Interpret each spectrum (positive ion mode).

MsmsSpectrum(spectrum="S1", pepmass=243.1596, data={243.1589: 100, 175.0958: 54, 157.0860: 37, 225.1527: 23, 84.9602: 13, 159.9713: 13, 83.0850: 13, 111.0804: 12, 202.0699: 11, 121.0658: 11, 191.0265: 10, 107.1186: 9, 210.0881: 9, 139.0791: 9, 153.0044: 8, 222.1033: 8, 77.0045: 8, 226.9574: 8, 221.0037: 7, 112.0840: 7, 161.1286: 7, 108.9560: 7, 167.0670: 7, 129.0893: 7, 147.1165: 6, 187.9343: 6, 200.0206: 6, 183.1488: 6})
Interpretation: Ion formula probably C13H23O4+. RT 238 s.

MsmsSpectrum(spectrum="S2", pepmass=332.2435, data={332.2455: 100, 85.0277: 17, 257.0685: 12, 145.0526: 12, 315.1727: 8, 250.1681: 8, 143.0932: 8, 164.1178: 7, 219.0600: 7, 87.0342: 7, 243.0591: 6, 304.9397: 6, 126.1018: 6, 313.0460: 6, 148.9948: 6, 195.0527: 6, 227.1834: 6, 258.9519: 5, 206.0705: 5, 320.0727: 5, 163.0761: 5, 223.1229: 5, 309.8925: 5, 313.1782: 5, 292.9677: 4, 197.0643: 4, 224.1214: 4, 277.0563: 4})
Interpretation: Ion formula probably C17H34NO5+. A better scan would help confirm this. RT 232 s.

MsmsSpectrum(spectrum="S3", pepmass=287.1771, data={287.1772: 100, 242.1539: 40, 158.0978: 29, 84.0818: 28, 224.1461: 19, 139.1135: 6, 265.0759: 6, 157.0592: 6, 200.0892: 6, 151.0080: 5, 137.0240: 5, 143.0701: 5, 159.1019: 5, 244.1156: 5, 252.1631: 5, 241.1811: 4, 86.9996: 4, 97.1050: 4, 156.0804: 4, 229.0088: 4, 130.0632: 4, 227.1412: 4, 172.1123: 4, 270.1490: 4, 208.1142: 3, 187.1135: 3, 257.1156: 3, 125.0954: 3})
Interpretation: Ion formula probably C17H23N2O2+. RT 232 s.
Fragment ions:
287.1772: C17H23N2O2+ (precursor)
270.1490: C17H20NO2+ loss of NH3
252.1631: C17H20N2+•
242.1539: C16H20NO+ loss of CH3NO
172.1123: C12H14N+
158.0978: C11H12N+
156.0804: C11H10N+
84.0818: C5H10N+

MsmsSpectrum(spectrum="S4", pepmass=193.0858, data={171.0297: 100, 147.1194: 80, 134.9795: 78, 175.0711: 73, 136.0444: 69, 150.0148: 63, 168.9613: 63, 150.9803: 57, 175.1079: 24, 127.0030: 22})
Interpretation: Ion formula probably C11H13O3+. A better scan would help confirm this. Much of the strong signal is not assigned to this ion. RT 229 s.

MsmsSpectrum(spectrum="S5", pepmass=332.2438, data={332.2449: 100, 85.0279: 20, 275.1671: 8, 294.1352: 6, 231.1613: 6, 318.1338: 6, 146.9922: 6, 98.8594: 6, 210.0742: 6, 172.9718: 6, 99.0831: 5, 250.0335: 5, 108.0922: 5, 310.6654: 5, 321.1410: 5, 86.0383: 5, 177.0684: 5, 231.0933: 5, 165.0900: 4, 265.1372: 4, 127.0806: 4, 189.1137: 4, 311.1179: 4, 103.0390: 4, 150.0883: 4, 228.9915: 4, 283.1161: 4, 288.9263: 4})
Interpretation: Ion formula probably C17H34NO5+. RT 231 s.

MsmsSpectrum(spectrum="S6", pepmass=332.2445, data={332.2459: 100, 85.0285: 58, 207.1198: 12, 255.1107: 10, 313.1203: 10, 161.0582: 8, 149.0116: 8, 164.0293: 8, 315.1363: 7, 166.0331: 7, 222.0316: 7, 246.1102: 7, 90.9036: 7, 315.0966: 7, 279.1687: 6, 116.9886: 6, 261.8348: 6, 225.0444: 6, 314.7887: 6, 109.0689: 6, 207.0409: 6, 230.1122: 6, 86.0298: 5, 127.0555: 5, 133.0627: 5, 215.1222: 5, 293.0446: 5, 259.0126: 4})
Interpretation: Ion formula probably C17H34NO5+. A better scan would help confirm this. RT 228 s.

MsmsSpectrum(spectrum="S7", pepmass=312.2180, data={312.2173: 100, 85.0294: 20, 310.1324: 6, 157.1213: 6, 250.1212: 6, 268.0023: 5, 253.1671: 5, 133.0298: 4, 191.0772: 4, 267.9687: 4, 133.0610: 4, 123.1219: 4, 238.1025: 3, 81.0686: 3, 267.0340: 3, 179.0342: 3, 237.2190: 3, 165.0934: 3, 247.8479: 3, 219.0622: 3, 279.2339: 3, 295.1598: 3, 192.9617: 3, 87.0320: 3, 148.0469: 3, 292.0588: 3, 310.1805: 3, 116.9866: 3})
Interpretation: Ion formula probably C17H30NO4+. RT 235 s.

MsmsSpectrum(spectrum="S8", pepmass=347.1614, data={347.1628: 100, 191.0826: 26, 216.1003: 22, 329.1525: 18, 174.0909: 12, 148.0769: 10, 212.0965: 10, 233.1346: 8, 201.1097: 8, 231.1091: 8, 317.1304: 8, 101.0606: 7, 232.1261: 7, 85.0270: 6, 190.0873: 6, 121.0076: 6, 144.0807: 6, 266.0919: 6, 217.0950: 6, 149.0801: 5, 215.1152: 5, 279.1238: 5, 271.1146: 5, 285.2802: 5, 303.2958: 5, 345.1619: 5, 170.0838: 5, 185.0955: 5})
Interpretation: Ion C18H23N2O5+, likely [M+H]+ of C18H22N2O5; structure open. A better scan would help confirm this. RT 236 s.
Fragment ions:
347.1628: C18H23N2O5+ (precursor)
329.1525: C18H21N2O4+ loss of H2O
279.1238: C15H19O5+ loss of C3H4N2
266.0919: C12H14N2O5+•
191.0826: C10H11N2O2+
190.0873: C11H12NO2+
174.0909: C11H12NO+
170.0838: C11H10N2+•
148.0769: C9H10NO+
144.0807: C10H10N+
101.0606: C5H9O2+

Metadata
Organism or sample type: Homo sapiens
Acquired on: maXis 4G
Preparation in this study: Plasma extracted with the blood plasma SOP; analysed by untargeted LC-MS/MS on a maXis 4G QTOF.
Material: blood plasma
Clinical group: liver cirrhosis
Study: Nobel twin study blood plasma
Tags: blood, serum, twins, NAFLD, Cirrhosis
Repository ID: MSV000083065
